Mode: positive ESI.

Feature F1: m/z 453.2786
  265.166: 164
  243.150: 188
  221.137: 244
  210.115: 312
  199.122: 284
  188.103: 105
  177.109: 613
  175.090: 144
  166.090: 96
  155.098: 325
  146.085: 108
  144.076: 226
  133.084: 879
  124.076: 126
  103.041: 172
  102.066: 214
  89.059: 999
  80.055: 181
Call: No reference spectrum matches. No confident formula. Fragments with one fitting formula: 144.076 C5H10N3O2+, 124.076 C7H10NO+, 89.059 C4H9O2+. Commonly read as 89.059 (polyethylene glycol unit), though other structures fit. Retention time: 3.8 min.

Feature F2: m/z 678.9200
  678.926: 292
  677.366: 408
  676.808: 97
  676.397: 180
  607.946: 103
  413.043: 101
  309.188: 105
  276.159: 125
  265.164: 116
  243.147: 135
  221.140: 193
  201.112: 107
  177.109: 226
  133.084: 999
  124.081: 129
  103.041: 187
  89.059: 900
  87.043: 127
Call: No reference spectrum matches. No confident formula. Fragments with one fitting formula: 89.059 C4H9O2+, 87.043 C4H7O2+. Commonly read as 89.059 (polyethylene glycol unit), though other structures fit. Retention time: 3.8 min.

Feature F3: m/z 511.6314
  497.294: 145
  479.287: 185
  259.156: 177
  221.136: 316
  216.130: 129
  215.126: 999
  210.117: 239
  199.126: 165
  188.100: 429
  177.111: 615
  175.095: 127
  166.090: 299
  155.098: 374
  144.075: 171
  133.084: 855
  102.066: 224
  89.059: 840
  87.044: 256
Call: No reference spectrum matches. No confident formula. Fragments with one fitting formula: 89.059 C4H9O2+, 87.044 C4H7O2+. Commonly read as 89.059 (polyethylene glycol unit), though other structures fit. Retention time: 3.9 min.

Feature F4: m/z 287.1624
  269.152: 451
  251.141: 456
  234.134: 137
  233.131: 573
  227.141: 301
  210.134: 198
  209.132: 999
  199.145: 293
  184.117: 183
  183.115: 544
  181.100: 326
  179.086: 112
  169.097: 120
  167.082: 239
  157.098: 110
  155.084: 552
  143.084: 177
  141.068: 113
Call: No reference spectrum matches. No confident formula. Neutral losses: H2O to 269.152, 2 H2O to 251.141, 3 H2O to 233.131, C2H4O2 to 227.141. Fragments with one fitting formula: 143.084 C11H11+. Retention time: 4.0 min.

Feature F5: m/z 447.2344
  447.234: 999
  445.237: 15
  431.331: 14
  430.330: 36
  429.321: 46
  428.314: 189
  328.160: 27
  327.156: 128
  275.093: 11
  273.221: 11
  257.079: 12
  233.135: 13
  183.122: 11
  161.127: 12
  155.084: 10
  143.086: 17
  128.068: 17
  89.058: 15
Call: Tentative composition C23H36NaO7+. A better scan would help confirm this. Retention time: 4.0 min.

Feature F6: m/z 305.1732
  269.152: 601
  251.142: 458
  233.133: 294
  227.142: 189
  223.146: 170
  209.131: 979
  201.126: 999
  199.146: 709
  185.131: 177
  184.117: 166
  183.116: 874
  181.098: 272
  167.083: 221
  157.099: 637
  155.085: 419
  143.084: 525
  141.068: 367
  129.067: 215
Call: Likely formula C18H24O4 ([M+H]+, ion C18H25O4+). Estimated probability 0.81. Retention time: 4.0 min.
Annotated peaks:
155.085 C12H11+ loss of C6H14O4
183.116 C14H15+ loss of C4H10O4
185.131 C14H17+ loss of C4H8O4
201.126 C14H17O+ loss of C4H8O3
209.131 C16H17+ loss of C2H8O4
227.142 C16H19O+ loss of C2H6O3
233.133 C18H17+ loss of H8O4
251.142 C18H19O+ loss of 3 H2O
269.152 C18H21O2+ loss of 2 H2O

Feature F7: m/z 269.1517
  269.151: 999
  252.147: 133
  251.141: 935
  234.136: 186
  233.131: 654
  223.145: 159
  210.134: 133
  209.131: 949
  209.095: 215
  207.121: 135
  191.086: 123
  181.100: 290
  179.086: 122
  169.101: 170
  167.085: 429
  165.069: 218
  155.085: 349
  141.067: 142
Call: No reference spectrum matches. Tentative formulas, best first: C16H22NaO2+ 0.11. Neutral losses: H2O to 251.141, 2 H2O to 233.131, CH2O2 to 223.145, C2H4O2 to 209.131. Fragments with one fitting formula: 155.085 C12H11+. Retention time: 4.0 min.

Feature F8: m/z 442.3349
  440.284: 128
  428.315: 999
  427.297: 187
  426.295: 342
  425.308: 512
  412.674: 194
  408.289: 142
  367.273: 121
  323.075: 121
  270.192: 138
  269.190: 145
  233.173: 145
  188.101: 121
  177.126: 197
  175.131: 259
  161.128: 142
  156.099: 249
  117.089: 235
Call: Tentative composition C21H48NO8+. A better scan would help confirm this. Much of the strong signal is not assigned to this ion. Retention time: 4.1 min.

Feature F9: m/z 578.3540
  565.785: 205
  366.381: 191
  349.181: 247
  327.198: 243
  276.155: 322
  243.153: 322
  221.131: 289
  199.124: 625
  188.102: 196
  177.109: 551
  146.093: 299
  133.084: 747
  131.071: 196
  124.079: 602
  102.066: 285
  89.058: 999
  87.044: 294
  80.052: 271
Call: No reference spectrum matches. No confident formula. Fragments with one fitting formula: 87.044 C4H7O2+. Retention time: 4.2 min.

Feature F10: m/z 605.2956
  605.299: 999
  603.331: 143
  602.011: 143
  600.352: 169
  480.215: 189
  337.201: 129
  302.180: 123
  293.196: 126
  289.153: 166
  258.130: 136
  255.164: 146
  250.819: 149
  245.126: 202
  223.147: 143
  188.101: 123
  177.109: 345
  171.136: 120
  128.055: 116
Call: Tentative composition C33H41N4O7+. A better scan would help confirm this. Retention time: 4.5 min.

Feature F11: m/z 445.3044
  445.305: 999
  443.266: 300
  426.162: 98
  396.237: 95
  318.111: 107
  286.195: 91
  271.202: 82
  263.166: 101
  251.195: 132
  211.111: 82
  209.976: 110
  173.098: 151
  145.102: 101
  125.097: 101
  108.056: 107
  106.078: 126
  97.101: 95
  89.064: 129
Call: Tentative composition C24H42N2NaO4+. This ion alone may not settle the call. Retention time: 4.7 min.

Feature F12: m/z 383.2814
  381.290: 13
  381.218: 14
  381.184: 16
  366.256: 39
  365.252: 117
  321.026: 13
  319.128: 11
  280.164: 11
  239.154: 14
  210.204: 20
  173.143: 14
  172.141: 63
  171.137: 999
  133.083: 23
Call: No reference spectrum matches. Tentative formulas, best first: C23H35N4O+ 0.62; C22H39O5+ 0.14; C20H39N4OS+ 0.09. If right, neutral C23H34N4O, [M+H]+. Retention time: 4.9 min.

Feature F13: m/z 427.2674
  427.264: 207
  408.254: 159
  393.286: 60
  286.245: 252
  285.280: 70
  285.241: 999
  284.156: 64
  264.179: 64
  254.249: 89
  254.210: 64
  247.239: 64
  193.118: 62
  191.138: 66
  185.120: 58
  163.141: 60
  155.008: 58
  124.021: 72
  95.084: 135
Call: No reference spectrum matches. No confident formula. Retention time: 5.3 min.

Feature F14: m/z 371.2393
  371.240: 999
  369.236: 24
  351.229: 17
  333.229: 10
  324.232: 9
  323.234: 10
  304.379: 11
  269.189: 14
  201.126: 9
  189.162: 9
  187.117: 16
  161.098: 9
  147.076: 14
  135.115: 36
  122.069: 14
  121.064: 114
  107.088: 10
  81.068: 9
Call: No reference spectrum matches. No confident formula. Fragments with one fitting formula: 147.076 C5H11N2O3+. Retention time: 5.6 min.

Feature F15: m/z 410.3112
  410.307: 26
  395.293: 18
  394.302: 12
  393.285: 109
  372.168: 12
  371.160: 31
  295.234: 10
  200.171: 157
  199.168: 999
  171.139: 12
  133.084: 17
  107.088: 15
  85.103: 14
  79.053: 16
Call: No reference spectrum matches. Tentative formulas, best first: C20H44NO7+ 0.75. If right, neutral C20H40O7, [M+NH4]+. Assuming C20H44NO7+: fragments: 393.285 C20H41O7+, 199.168 C12H23O2+. Neutral losses: NH3 to 393.285. Retention time: 5.6 min.

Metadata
Source: Homo sapiens
Instrument: maXis impact HD
Study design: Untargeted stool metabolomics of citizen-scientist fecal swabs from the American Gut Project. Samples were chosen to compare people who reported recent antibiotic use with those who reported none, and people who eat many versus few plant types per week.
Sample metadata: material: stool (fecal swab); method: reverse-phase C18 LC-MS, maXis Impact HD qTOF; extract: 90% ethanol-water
Data set: American Gut Phase 1 - Metabolomics
Repository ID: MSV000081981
